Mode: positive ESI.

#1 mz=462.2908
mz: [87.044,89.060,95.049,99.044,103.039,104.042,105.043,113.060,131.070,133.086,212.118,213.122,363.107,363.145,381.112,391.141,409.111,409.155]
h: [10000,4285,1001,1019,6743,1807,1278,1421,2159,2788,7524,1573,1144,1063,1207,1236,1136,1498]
[M+NH4]+ of C19H40O11; a weak lead is OCCOCCOCCOCCOCCOCCOCCOCCOCCOCO or something close to it. This scan alone may not settle the call. RT 246 s.
Peaks: 87.044 C4H7O2+; 89.060 C4H9O2+; 95.049 C6H7O+; 99.044 C5H7O2+; 103.039 C4H7O3+; 113.060 C6H9O2+; 131.070 C6H11O3+; 133.086 C6H13O3+

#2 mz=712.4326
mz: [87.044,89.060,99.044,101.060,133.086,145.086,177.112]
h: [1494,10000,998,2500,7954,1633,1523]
By mass alone: 145.086 C7H13O3+, 133.086 C6H13O3+, 101.060 C5H9O2+, 99.044 C5H7O2+, 89.060 C4H9O2+, 87.044 C4H7O2+. Often a marker: 133.086 (polyethylene glycol unit), 89.060 (polyethylene glycol unit); isomers are possible. RT 260 s.

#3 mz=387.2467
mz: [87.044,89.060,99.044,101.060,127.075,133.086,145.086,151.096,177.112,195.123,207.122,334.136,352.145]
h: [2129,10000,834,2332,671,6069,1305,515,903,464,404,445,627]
By mass alone: 151.096 C6H15O4+, 145.086 C7H13O3+, 133.086 C6H13O3+, 127.075 C7H11O2+, 101.060 C5H9O2+, 99.044 C5H7O2+, 89.060 C4H9O2+, 87.044 C4H7O2+. Often a marker: 133.086 (polyethylene glycol unit), 89.060 (polyethylene glycol unit); isomers are possible. RT 262 s.

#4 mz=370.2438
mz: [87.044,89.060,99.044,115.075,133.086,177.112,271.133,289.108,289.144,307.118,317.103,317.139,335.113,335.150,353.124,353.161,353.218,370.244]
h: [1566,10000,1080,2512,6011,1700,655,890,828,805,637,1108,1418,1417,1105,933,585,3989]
Ion C16H36NO8+, likely [M+NH4]+ of C16H32O8; structure open. This scan alone may not settle the call. RT 262 s.
Peaks: 87.044 C4H7O2+; 89.060 C4H9O2+; 99.044 C5H7O2+; 115.075 C6H11O2+; 133.086 C6H13O3+; 177.112 C8H17O4+; 353.218 C16H33O8+ (loss of NH3); 370.244 C16H36NO8+ (precursor)

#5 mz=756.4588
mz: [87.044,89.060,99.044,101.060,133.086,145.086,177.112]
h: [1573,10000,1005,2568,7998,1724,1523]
By mass alone: 145.086 C7H13O3+, 133.086 C6H13O3+, 101.060 C5H9O2+, 99.044 C5H7O2+, 89.060 C4H9O2+, 87.044 C4H7O2+. Often a marker: 133.086 (polyethylene glycol unit), 89.060 (polyethylene glycol unit); isomers are possible. RT 266 s.

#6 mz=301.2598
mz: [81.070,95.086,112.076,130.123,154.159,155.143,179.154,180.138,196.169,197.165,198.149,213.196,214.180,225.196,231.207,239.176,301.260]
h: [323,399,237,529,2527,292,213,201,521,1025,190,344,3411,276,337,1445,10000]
Formula candidates: C15H33N4O2+ (84% of fragment height). Top candidate: [M+H]+ of C15H32N4O2. Under C15H33N4O2+: fragment formulas: 231.207 C12H27N2O2+, 225.196 C13H25N2O+, 214.180 C12H24NO2+, 213.196 C12H25N2O+, 198.149 C11H20NO2+, 197.165 C11H21N2O+, 155.143 C10H19O+, 154.159 C10H20N+, 130.123 C7H16NO+, 112.076 C6H10NO+, 95.086 C7H11+, 81.070 C6H9+. RT 267 s.

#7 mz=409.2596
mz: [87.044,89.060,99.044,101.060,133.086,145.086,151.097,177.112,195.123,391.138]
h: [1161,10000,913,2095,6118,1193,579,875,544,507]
By mass alone: 151.097 C6H15O4+, 145.086 C7H13O3+, 133.086 C6H13O3+, 101.060 C5H9O2+, 99.044 C5H7O2+, 89.060 C4H9O2+, 87.044 C4H7O2+. Often a marker: 133.086 (polyethylene glycol unit), 89.060 (polyethylene glycol unit); isomers are possible. Formula candidates: C23H37O6+ (85% of fragment height). RT 268 s.

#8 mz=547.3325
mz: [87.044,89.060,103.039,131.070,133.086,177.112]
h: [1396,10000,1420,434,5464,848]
[M+H]+ of C24H50O13, probably dodecaethylene glycol, OCCOCCOCCOCCOCCOCCOCCOCCOCCOCCOCCOCCO. Class: Organooxygen compounds. RT 271 s.
Peaks: 87.044 C4H7O2+; 89.060 C4H9O2+; 103.039 C4H7O3+; 131.070 C6H11O3+; 133.086 C6H13O3+; 177.112 C8H17O4+
Possible structures for C24H50O13 [M+H]+ (probability): dodecaethylene glycol, OCCOCCOCCOCCOCCOCCOCCOCCOCCOCCOCCOCCO: 0.83; none of these: 0.17

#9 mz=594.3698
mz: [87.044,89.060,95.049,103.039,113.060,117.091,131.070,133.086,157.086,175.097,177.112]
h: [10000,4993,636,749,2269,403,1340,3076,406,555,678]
Ion C25H56NO14+, likely [M+NH4]+ of C25H52O14; structure open. RT 273 s.
Peaks: 87.044 C4H7O2+; 89.060 C4H9O2+; 95.049 C6H7O+; 103.039 C4H7O3+; 113.060 C6H9O2+; 117.091 C6H13O2+; 131.070 C6H11O3+; 133.086 C6H13O3+; 157.086 C8H13O3+; 175.097 C8H15O4+; 177.112 C8H17O4+

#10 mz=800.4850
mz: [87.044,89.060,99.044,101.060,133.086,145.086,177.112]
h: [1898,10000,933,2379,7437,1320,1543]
Ion C34H74NO19+, likely [M+NH4]+ of C34H70O19; structure open. RT 274 s.
Peaks: 87.044 C4H7O2+; 89.060 C4H9O2+; 99.044 C5H7O2+; 101.060 C5H9O2+; 133.086 C6H13O3+; 145.086 C7H13O3+; 177.112 C8H17O4+

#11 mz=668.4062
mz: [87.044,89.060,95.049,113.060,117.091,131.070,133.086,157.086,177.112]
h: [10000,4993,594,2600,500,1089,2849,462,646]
By mass alone: 133.086 C6H13O3+, 131.070 C6H11O3+, 113.060 C6H9O2+, 95.049 C6H7O+, 89.060 C4H9O2+, 87.044 C4H7O2+. Often a marker: 133.086 (polyethylene glycol unit), 89.060 (polyethylene glycol unit); isomers are possible. RT 276 s.

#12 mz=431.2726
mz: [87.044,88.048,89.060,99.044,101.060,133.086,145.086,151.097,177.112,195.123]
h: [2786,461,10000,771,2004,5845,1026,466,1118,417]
By mass alone: 145.086 C7H13O3+, 133.086 C6H13O3+, 101.060 C5H9O2+, 99.044 C5H7O2+, 89.060 C4H9O2+, 87.044 C4H7O2+. Often a marker: 133.086 (polyethylene glycol unit), 89.060 (polyethylene glycol unit); isomers are possible. RT 277 s.

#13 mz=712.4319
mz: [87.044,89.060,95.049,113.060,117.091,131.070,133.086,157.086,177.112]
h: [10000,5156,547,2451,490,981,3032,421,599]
By mass alone: 133.086 C6H13O3+, 131.070 C6H11O3+, 113.060 C6H9O2+, 95.049 C6H7O+, 89.060 C4H9O2+, 87.044 C4H7O2+. Often a marker: 133.086 (polyethylene glycol unit), 89.060 (polyethylene glycol unit); isomers are possible. RT 281 s.

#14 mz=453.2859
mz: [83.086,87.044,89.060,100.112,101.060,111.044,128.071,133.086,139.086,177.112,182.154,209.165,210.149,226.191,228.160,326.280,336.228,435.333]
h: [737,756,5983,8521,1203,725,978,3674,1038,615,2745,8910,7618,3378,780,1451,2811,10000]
By mass alone: 139.086 C7H11N2O+, 133.086 C6H13O3+, 128.071 C6H10NO2+, 111.044 C6H7O2+, 101.060 C5H9O2+, 100.112 C6H14N+, 89.060 C4H9O2+, 87.044 C4H7O2+, 83.086 C6H11+. Often a marker: 133.086 (polyethylene glycol unit), 89.060 (polyethylene glycol unit); isomers are possible. RT 287 s.

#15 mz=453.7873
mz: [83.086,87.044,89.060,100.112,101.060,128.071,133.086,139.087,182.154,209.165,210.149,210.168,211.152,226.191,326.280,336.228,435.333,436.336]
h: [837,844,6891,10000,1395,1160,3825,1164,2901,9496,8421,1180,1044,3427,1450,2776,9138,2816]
By mass alone: 139.087 C7H11N2O+, 133.086 C6H13O3+, 128.071 C6H10NO2+, 101.060 C5H9O2+, 100.112 C6H14N+, 89.060 C4H9O2+, 87.044 C4H7O2+, 83.086 C6H11+. Often a marker: 133.086 (polyethylene glycol unit), 89.060 (polyethylene glycol unit); isomers are possible. RT 288 s.

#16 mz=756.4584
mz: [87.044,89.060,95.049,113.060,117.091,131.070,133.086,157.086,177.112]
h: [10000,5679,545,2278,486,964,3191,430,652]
By mass alone: 133.086 C6H13O3+, 131.070 C6H11O3+, 113.060 C6H9O2+, 95.049 C6H7O+, 89.060 C4H9O2+, 87.044 C4H7O2+. Often a marker: 133.086 (polyethylene glycol unit), 89.060 (polyethylene glycol unit); isomers are possible. RT 290 s.

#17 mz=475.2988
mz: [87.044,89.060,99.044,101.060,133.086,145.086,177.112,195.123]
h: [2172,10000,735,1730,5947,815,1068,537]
By mass alone: 145.086 C7H13O3+, 133.086 C6H13O3+, 101.060 C5H9O2+, 99.044 C5H7O2+, 89.060 C4H9O2+, 87.044 C4H7O2+. Often a marker: 133.086 (polyethylene glycol unit), 89.060 (polyethylene glycol unit); isomers are possible. RT 291 s.

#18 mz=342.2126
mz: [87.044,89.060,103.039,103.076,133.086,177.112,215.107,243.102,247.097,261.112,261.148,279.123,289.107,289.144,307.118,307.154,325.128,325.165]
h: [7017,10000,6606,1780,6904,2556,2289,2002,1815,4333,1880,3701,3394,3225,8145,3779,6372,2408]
Ion formula C14H32NO8+; adduct and structure open. This scan alone may not settle the call. Some main peaks are unassigned, so the spectrum may be mixed. RT 294 s.

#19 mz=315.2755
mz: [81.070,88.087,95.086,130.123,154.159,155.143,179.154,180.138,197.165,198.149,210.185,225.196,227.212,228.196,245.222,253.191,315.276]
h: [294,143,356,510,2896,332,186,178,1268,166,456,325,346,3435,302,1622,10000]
Formula candidates: C16H35N4O2+ (85% of fragment height). Top candidate: [M+H]+ of C16H34N4O2. Under C16H35N4O2+: main product ions: 245.222 C13H29N2O2+, 228.196 C13H26NO2+, 227.212 C13H27N2O+, 225.196 C13H25N2O+, 210.185 C13H24NO+, 198.149 C11H20NO2+, 197.165 C11H21N2O+, 155.143 C10H19O+, 154.159 C10H20N+, 130.123 C7H16NO+, 95.086 C7H11+, 88.087 C3H10N3+, 81.070 C6H9+. RT 295 s.

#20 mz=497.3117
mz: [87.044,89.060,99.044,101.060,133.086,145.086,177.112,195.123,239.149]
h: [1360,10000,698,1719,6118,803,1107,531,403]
By mass alone: 145.086 C7H13O3+, 133.086 C6H13O3+, 101.060 C5H9O2+, 99.044 C5H7O2+, 89.060 C4H9O2+, 87.044 C4H7O2+. Often a marker: 133.086 (polyethylene glycol unit), 89.060 (polyethylene glycol unit); isomers are possible. Formula candidates: C27H45O8+ (94% of fragment height). RT 296 s.

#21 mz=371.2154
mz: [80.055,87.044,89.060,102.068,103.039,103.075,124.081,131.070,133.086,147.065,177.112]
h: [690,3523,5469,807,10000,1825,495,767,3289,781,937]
By mass alone: 147.065 C6H11O4+, 133.086 C6H13O3+, 131.070 C6H11O3+, 103.075 C5H11O2+, 103.039 C4H7O3+, 89.060 C4H9O2+, 87.044 C4H7O2+. Often a marker: 133.086 (polyethylene glycol unit), 89.060 (polyethylene glycol unit); isomers are possible. RT 305 s.

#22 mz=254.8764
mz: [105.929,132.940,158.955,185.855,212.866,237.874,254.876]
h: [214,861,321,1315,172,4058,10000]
Best ion formula, uncertain: C4H5Br2N2O+. RT 307 s.
Peaks: 105.929 CHBrN+; 132.940 C2H2BrN2+; 158.955 C4H4BrN2+ (loss of HBrO); 185.855 CH2Br2N+ (loss of C3H3NO); 212.866 C2H3Br2N2+ (loss of C2H2O); 254.876 C4H5Br2N2O+ (precursor)

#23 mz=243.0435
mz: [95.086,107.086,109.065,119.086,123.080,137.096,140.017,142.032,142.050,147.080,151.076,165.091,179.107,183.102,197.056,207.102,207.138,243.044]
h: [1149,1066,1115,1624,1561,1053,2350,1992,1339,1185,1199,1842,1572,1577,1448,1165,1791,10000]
By mass alone: 151.076 C9H11O2+, 142.050 C6H8NO3+, 123.080 C8H11O+, 119.086 C9H11+, 109.065 C7H9O+, 107.086 C8H11+, 95.086 C7H11+. RT 311 s.

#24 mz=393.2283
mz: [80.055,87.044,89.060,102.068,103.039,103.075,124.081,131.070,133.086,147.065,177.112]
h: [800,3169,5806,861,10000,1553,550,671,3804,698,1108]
By mass alone: 147.065 C6H11O4+, 133.086 C6H13O3+, 131.070 C6H11O3+, 103.075 C5H11O2+, 103.039 C4H7O3+, 89.060 C4H9O2+, 87.044 C4H7O2+. Often a marker: 133.086 (polyethylene glycol unit), 89.060 (polyethylene glycol unit); isomers are possible. Formula candidates: C22H33O6+ (87% of fragment height). RT 312 s.

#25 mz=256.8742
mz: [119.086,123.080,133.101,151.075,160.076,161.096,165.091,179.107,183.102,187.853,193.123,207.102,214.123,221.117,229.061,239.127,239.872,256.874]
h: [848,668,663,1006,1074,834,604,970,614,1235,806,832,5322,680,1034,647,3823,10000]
Not annotated. RT 313 s.

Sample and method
Source given for the study: environmental samples
MS platform: Q Exactive
Study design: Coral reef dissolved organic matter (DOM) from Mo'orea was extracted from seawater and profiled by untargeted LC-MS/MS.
Method: Q Exactive LC-MS/MS, PPL extract
Setting: coral reef, Mo'orea
Material: seawater DOM (PPL extract)
Title: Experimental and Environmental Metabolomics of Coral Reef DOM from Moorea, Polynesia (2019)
